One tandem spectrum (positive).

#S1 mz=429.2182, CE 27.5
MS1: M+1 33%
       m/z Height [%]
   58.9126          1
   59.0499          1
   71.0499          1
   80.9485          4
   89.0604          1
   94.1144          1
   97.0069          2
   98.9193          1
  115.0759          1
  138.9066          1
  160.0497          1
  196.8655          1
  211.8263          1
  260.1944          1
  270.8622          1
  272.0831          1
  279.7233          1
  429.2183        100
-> Small ions: 115.0759 C6H11O2+, 89.0604 C4H9O2+. tR 55 s.

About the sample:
Source: Homo sapiens
Acquired on: Thermo Q Exactive Orbitrap
Treatment: adipogenic differentiation cocktail
Time: day 19
Strain: TERT-hWA
Extract: ACN phase
Method: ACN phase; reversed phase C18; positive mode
Material: Adipocyte spheroids
Title: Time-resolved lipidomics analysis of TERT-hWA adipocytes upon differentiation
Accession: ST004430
